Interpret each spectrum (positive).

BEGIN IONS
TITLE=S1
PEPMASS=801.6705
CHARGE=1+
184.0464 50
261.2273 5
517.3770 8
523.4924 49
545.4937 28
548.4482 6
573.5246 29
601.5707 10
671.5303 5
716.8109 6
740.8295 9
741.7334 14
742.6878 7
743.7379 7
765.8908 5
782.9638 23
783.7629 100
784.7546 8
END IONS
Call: Ion formula probably C49H89N2O6+. This ion alone may not settle the call. tR 24.9 min.

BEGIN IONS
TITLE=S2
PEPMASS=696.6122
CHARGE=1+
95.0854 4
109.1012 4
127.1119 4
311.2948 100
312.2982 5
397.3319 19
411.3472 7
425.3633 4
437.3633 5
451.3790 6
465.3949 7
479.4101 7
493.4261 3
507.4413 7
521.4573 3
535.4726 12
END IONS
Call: Likely formula C42H78O6 ([M+NH4]+, ion C42H82NO6+). Class: Glycerolipids. Estimated probability 0.98. tR 25.0 min.
Annotated peaks: 535.4726 = C34H63O4+ (loss of C8H19NO2); 507.4413 = C32H59O4+ (loss of C10H23NO2); 479.4101 = C30H55O4+; 465.3949 = C29H53O4+; 451.3790 = C28H51O4+; 437.3633 = C27H49O4+; 411.3472 = C25H47O4+; 397.3319 = C24H45O4+; 311.2948 = C20H39O2+; 95.0854 = C7H11+

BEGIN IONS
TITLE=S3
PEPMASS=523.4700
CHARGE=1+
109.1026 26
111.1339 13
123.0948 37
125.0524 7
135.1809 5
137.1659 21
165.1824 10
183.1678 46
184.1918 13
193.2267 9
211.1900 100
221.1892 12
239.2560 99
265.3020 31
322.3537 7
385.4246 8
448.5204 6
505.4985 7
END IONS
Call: The ion is C33H63O4+. A better scan would help confirm this. tR 26.0 min.

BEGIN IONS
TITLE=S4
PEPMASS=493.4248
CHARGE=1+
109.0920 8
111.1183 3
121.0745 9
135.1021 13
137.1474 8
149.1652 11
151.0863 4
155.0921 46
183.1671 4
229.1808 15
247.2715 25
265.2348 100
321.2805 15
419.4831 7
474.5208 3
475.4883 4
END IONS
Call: The ion is C31H57O4+. A better scan would help confirm this. Some main peaks are unassigned, so the spectrum may be mixed. tR 25.3 min.

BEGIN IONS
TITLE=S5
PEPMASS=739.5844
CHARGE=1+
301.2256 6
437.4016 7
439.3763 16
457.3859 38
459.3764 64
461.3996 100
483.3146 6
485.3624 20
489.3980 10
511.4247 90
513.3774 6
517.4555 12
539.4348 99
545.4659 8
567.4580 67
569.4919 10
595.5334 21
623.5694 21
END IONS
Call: The ion is C45H80NaO6+. A better scan would help confirm this. tR 24.8 min.

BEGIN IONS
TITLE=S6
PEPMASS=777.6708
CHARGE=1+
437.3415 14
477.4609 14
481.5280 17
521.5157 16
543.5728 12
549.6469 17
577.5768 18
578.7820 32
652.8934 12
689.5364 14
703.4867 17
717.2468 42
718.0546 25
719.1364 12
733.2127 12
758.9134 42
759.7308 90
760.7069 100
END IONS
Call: Ion formula probably C47H89N2O6+. This ion alone may not settle the call. tR 25.4 min.

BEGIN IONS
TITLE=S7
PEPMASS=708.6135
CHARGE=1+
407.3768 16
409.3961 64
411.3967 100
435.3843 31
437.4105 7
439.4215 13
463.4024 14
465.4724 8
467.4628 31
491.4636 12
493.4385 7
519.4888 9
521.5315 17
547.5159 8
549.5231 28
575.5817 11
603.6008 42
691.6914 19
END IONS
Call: The ion is C43H82NO6+. A better scan would help confirm this. tR 24.9 min.

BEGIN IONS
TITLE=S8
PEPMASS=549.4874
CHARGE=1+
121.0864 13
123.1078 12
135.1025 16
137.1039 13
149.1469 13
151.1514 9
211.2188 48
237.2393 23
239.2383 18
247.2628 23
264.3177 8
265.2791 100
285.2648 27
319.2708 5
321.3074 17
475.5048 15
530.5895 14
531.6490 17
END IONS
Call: The ion is C35H65O4+. A better scan would help confirm this. Some main peaks are unassigned, so the spectrum may be mixed. tR 25.3 min.

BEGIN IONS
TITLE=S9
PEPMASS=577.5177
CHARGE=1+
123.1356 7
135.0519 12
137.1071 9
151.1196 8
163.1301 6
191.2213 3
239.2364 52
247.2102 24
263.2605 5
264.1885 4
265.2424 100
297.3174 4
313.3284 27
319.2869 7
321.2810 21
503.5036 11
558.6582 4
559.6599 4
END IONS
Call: The ion is C37H69O4+. A better scan would help confirm this. tR 26.1 min.

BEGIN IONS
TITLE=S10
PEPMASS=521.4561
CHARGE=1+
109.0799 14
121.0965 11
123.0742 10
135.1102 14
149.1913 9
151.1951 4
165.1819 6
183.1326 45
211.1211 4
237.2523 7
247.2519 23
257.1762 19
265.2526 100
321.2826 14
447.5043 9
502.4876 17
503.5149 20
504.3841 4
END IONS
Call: Ion formula probably C33H61O4+. tR 25.3 min.

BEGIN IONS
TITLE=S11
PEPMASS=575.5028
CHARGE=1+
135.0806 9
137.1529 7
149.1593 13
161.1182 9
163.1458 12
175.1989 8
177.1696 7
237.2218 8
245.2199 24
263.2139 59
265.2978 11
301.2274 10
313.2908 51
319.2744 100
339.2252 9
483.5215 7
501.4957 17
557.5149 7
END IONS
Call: The ion is C37H67O4+. A better scan would help confirm this. Some main peaks are unassigned, so the spectrum may be mixed. tR 25.5 min.

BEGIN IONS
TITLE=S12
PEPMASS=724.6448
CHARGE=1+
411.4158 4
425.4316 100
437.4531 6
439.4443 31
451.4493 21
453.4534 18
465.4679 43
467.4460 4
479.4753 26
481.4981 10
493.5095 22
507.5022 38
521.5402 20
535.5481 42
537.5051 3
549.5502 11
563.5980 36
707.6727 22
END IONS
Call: The ion is C44H86NO6+. A better scan would help confirm this. tR 25.6 min.

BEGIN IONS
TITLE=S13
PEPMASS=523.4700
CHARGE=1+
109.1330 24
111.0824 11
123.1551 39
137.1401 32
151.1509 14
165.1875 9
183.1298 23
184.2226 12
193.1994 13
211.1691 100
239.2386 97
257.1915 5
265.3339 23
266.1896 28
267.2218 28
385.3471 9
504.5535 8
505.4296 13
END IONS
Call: The ion is C33H63O4+. A better scan would help confirm this. tR 25.3 min.

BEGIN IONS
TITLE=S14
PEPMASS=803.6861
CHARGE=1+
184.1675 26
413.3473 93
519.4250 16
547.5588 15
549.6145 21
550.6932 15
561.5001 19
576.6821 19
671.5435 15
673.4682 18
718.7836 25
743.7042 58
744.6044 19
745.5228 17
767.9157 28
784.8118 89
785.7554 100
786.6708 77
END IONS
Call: Ion formula probably C49H91N2O6+. This ion alone may not settle the call. tR 25.6 min.

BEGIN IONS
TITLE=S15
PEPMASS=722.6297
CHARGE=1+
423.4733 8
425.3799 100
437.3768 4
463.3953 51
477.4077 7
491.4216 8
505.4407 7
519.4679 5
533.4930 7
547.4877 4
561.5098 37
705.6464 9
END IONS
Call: Ion formula probably C44H84NO6+. A better scan would help confirm this. tR 25.1 min.

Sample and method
Organism: Homo sapiens
MS platform: LTQ Velos ETD
Study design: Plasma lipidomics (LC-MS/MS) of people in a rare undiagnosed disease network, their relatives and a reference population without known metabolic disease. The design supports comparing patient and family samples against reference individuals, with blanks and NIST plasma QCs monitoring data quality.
Sample metadata: method: LC-MS/MS lipidomics positive mode; clinical group: reference population, no known metabolic disease; material: blood plasma
Study: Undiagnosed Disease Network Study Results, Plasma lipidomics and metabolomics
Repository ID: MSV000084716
